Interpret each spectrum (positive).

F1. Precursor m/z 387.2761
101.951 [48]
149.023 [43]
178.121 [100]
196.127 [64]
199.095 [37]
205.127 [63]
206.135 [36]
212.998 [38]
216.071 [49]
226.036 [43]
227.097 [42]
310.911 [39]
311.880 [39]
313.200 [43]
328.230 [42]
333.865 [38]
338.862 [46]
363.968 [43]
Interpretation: Ion formula C20H36N4NaO2+; adduct and structure open. This scan alone may not settle the call. Some main peaks are unassigned, so the spectrum may be mixed. Retention time: 240 s.

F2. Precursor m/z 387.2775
178.120 [25] [C9H17NNaO+]
205.131 [100] [C10H18N2NaO+ (C10H18N2O lost)]
206.133 [11]
Interpretation: Tentative composition C20H36N4NaO2+. This scan alone may not settle the call. Retention time: 249 s.

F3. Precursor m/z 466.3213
95.085 [20] [C7H11+]
145.096 [24]
147.115 [19] [C11H15+]
158.077 [20]
159.116 [23] [C12H15+]
173.129 [20]
175.148 [21] [C13H19+]
209.132 [23] [C16H17+]
227.141 [40] [C16H19O+]
227.177 [21] [C17H23+]
235.151 [20] [C11H23O5+]
245.198 [20]
319.239 [59] [C24H31+ (C2H13NO6 lost)]
320.243 [20]
337.253 [100] [C24H33O+ (C2H11NO5 lost)]
338.256 [23]
412.280 [62]
413.289 [31] [C23H41O6+ (C3H3N lost)]
Interpretation: Likely glycocholic acid, CC(CCC(=O)NCC(=O)O)C1CCC2C3C(O)CC4CC(O)CCC4(C)C3CC(O)C12C or a close isomer (C26H43NO6, [M+H]+). Class: Steroids and steroid derivatives. Retention time: 281 s.
Structure candidates for C26H43NO6 [M+H]+, most likely first: 0.07 glycocholic acid, CC(CCC(=O)NCC(=O)O)C1CCC2C3C(O)CC4CC(O)CCC4(C)C3CC(O)C12C | 0.04 CC(CCC(=O)NCC(=O)O)C1CCC2C3CC(O)C4(O)CC(O)CCC4(C)C3CCC12C | 0.04 CC(CCC(=O)NCC(=O)O)C1CCC2C3(O)CCC4CC(O)CCC4(C)C3CC(O)C12C | 0.03 glycohyocholic acid, CC(CCC(=O)NCC(=O)O)C1CCC2C3C(O)C(O)C4CC(O)CCC4(C)C3CCC12C | 0.82 something else

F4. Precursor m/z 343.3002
95.089 [11]
104.047 [10]
109.101 [12] [C8H13+]
127.076 [10] [C7H11O2+]
173.032 [9]
173.928 [10]
183.174 [15] [C12H23O+ (C7H16N2O2 lost)]
194.791 [9]
195.105 [11]
203.921 [9]
213.085 [9]
215.056 [8]
221.875 [9]
235.878 [9]
237.885 [8]
240.230 [100] [C15H30NO+ (C4H9NO2 lost)]
241.232 [10]
284.163 [8]
Interpretation: Tentative composition C19H39N2O3+. This scan alone may not settle the call. Retention time: 332 s.

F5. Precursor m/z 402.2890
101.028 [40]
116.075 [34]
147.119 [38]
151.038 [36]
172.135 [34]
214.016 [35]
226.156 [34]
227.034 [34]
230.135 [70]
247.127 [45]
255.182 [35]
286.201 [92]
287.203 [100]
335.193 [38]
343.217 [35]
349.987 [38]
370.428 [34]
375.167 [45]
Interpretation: Tentative composition C21H40NO6+. This scan alone may not settle the call. Some main peaks are unassigned, so the spectrum may be mixed. Retention time: 354 s.

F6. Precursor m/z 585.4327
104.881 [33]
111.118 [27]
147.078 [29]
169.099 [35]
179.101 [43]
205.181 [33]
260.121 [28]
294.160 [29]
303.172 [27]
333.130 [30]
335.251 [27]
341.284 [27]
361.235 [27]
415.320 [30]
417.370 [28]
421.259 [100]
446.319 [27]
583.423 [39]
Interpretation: Tentative composition C40H57O3+. Some main peaks are unassigned, so the spectrum may be mixed. Retention time: 511 s.

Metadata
The study covers: Acropora, Porites
MS platform: maXis
Preparation in this study: Tissue discs extracted in 70% methanol/30% water; Bruker maXis qTOF, water-acetonitrile gradient with 0.1% formic acid, 0.5 ml/min, positive mode data-dependent MS/MS.
Method: maXis qTOF positive mode
Material: coral or algae tissue disc
Transect sample: D
Extract: 70% methanol
Setting: Malden island
Project: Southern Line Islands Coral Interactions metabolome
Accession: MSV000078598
